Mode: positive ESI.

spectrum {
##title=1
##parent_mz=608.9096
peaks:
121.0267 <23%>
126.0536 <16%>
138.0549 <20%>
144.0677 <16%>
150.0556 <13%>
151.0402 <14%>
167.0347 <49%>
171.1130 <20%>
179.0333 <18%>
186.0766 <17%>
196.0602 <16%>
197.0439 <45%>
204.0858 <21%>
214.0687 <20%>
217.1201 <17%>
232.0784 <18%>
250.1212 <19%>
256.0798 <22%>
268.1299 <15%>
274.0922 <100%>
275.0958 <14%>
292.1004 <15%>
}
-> Small ions: 138.0549 C7H8NO2+. It comes off at 1.0 min.

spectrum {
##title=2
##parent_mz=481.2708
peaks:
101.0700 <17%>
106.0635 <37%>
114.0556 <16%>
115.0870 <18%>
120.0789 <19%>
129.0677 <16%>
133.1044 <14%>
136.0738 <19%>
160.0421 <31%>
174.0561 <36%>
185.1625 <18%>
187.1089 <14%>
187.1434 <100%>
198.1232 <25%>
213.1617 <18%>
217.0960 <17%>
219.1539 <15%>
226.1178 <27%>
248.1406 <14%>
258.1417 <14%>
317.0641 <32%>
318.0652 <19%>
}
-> Small ions: 115.0870 C5H11N2O+, 114.0556 C5H8NO2+, 101.0700 C4H9N2O+. It comes off at 1.9 min.

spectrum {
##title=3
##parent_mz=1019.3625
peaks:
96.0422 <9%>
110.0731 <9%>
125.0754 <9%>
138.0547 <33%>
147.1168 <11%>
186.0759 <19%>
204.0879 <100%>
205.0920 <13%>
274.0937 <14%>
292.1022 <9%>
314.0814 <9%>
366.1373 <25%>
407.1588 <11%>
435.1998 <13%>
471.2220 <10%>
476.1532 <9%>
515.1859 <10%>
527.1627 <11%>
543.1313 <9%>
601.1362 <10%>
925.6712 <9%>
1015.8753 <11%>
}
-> Small ions: 147.1168 C11H15+, 138.0547 C7H8NO2+. It comes off at 0.2 min.

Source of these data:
Organism: Mus musculus
Mass spectrometer: impact
This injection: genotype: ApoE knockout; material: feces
Study: ApoE-Knockout Mice Hypoxia Antibiotics
Keywords: Fecal, Mouse, Hypoxia
Repository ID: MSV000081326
